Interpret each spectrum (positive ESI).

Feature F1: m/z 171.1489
(171.149, 100) [C9H19N2O+ (precursor)]  (148.978, 2)  (128.020, 3)  (97.009, 2)  (93.071, 2)  (89.072, 70) [C3H9N2O+ (C6H10 lost)]  (88.953, 10)  (83.087, 17) [C6H11+ (C3H8N2O lost)]  (72.045, 63) [C3H6NO+ (C6H13N lost)]  (55.056, 7) [C4H7+ (C5H12N2O lost)]
Annotation?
C9H19N2O+; most likely C9H18N2O as [M+H]+. No structure assigned. tR 10.7 min.
Possible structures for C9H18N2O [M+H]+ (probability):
3-Cyclohexyl-1,1-dimethylurea, CN(C)C(=O)NC1CCCCC1: 27%
none of these: 73%

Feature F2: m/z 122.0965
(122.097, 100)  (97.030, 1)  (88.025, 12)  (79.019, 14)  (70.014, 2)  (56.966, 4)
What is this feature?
Ion formula probably C8H12N+. A better scan would help confirm this. tR 10.7 min.

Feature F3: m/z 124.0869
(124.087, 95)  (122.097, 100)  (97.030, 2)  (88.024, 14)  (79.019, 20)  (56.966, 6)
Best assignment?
Ion formula probably C6H10N3+. tR 10.7 min.

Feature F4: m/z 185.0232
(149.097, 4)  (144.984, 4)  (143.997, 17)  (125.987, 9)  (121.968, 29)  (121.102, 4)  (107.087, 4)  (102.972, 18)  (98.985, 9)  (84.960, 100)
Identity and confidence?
Likely calcium adduct ion: CaC6H8N3Na+. tR 10.8 min.

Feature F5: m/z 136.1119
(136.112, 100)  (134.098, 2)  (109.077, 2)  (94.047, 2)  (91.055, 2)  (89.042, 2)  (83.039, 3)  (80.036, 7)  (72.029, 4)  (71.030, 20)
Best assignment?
Composition C9H14N+; not identified further. tR 10.8 min.

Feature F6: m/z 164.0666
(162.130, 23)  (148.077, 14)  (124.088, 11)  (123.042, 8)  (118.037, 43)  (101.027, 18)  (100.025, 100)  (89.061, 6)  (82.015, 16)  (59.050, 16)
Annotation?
Likely magnesium adduct ion: MgC6H10N3O+. A better scan would help confirm this. tR 10.8 min.

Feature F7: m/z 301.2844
(301.285, 16) [C17H37N2O2+ (precursor)]  (259.089, 3)  (241.236, 20)  (240.232, 100) [C15H30NO+ (C2H7NO lost)]  (220.937, 11)  (95.087, 3)  (90.977, 32)  (89.061, 3)  (89.052, 2)  (83.959, 2)
What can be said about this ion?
[M+H]+ of C17H36N2O2; a weak lead is lauramidopropyl dimethylamine oxide, CCCCCCCCCCCC(=O)NCCC[N+](C)(C)[O-] or something close to it. A better scan would help confirm this. tR 10.9 min.
Possible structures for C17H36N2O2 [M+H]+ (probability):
lauramidopropyl dimethylamine oxide, CCCCCCCCCCCC(=O)NCCC[N+](C)(C)[O-]: 60%
none of these: 40%

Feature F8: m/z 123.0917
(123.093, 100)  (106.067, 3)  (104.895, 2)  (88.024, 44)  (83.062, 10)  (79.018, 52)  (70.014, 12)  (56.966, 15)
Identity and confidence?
Ion formula probably C7H11N2+. This spectrum alone may not be enough to confirm it. tR 10.9 min.

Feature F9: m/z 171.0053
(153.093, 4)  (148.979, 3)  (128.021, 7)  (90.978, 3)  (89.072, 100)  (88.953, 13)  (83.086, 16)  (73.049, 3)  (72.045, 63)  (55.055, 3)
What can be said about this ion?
No annotation. tR 10.9 min.

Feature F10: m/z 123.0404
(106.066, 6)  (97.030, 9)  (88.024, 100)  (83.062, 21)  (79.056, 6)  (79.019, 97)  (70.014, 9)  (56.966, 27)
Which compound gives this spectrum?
No confident match or formula. tR 10.9 min.

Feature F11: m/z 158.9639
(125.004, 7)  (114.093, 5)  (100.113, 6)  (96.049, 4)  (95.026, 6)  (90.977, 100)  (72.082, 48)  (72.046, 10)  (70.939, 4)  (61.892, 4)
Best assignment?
Unassigned. tR 11.0 min.

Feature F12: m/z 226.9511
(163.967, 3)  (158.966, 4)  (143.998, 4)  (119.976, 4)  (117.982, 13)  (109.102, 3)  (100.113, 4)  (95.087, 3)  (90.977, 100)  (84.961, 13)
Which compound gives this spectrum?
Likely inorganic or metal-containing ion. tR 11.0 min.

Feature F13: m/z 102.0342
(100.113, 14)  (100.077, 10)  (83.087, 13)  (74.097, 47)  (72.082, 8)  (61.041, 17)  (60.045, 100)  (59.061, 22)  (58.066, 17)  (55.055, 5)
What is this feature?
Not annotated. tR 11.0 min.

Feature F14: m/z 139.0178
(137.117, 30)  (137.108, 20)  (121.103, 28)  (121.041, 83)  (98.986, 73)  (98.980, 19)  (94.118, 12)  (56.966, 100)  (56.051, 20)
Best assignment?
Likely calcium adduct ion: CaC4H7N2O+. A better scan would help confirm this. tR 11.1 min.

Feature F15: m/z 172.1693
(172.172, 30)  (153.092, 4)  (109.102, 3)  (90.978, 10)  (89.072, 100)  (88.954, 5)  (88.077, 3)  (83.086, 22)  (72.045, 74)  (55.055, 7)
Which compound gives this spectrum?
C10H22NO+; most likely C10H21NO as [M+H]+. No structure assigned. tR 11.1 min.

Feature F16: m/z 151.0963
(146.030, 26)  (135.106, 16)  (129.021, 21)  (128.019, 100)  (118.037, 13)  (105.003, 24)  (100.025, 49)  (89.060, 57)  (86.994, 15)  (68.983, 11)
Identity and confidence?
Composition C6H15O4+; not identified further. tR 11.1 min.

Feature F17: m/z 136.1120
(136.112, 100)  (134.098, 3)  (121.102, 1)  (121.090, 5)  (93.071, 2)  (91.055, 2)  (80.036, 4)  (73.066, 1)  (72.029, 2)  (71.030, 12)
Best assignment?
Composition C9H14N+; not identified further. tR 11.1 min.

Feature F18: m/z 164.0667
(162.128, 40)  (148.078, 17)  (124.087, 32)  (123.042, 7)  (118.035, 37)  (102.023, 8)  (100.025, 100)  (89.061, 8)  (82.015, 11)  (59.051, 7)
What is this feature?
Likely magnesium adduct ion: MgC6H10N3O+. A better scan would help confirm this. tR 11.1 min.

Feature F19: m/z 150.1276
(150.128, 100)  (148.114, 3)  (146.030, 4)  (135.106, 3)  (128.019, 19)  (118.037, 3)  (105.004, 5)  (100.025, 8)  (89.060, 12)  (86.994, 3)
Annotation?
Composition C10H16N+; not identified further. A better scan would help confirm this. tR 11.1 min.

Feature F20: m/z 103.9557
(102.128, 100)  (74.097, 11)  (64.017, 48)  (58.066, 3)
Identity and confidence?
No annotation. tR 11.2 min.

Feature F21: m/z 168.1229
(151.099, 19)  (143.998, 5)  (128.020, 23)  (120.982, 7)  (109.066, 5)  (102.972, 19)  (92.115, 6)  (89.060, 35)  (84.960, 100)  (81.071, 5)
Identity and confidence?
C6H18NO4+; most likely C6H14O4 as [M+NH4]+. No structure assigned. Much of the strong signal is not assigned to this ion. tR 11.2 min.

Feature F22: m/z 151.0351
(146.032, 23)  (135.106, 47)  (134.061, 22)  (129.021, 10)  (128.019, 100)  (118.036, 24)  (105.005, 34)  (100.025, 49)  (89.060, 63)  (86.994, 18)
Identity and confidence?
Likely magnesium adduct ion: MgC5H7N2O2+. A better scan would help confirm this. tR 11.2 min.

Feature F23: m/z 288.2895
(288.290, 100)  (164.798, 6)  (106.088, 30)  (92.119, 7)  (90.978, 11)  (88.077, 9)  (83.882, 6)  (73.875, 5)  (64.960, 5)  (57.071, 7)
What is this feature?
Composition C17H38NO2+; not identified further. tR 11.2 min.

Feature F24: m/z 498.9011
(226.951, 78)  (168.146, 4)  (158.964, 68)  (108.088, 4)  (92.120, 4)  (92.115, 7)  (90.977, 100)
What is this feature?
Likely salt cluster ion: C7H3O10F6Na6+. tR 11.2 min.

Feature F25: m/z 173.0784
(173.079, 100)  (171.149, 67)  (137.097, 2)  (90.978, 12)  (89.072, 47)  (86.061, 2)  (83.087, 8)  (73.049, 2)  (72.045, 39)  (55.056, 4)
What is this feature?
Ion formula probably C6H14NaO4+. Another ion of the same compound would help confirm this. Much of the strong signal is not assigned to this ion. tR 11.3 min.

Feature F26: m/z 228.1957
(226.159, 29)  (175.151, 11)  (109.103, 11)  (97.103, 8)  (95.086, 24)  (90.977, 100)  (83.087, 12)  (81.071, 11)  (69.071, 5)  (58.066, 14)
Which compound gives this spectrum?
Composition C13H26NO2+; not identified further. Much of the strong signal is not assigned to this ion. tR 11.3 min.

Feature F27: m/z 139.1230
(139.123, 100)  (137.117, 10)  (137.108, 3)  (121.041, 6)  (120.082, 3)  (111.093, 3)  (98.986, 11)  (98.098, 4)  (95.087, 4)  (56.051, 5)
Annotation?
Composition C8H15N2+; not identified further. tR 11.3 min.

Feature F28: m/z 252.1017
(252.102, 55) [C16H14NO2+ (precursor)]  (220.076, 31) [C15H10NO+ (CH4O lost)]  (208.115, 8)  (194.093, 14)  (193.089, 91)  (192.081, 100) [C14H10N+ (C2H4O2 lost)]  (165.072, 7) [C13H9+ (C3H5NO2 lost)]  (81.071, 6) [C6H9+ (C10H5NO2 lost)]  (59.050, 13) [C3H7O+ (C13H7NO lost)]
Which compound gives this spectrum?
Tentatively methyl benzo[b][1]benzazepine-11-carboxylate, COC(=O)N1c2ccccc2C=Cc2ccccc21 (C16H13NO2, [M+H]+). tR 11.3 min.
Possible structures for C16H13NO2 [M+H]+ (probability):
methyl benzo[b][1]benzazepine-11-carboxylate, COC(=O)N1c2ccccc2C=Cc2ccccc21: 60%
none of these: 40%

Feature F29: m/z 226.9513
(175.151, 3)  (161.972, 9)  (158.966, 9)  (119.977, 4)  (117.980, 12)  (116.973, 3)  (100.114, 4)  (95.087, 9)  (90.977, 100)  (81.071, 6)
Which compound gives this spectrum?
Likely inorganic or metal-containing ion. tR 11.3 min.

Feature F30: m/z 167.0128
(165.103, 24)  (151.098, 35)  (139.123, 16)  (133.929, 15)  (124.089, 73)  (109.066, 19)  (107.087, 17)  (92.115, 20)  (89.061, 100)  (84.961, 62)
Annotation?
Likely calcium adduct ion: CaC5H7N2O2+. A better scan would help confirm this. tR 11.4 min.

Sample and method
Source given for the study: Law enforcement seizures, Powder
Study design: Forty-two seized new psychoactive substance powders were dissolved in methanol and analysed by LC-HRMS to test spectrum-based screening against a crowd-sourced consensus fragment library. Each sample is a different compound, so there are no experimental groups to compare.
Extract: methanol
Material: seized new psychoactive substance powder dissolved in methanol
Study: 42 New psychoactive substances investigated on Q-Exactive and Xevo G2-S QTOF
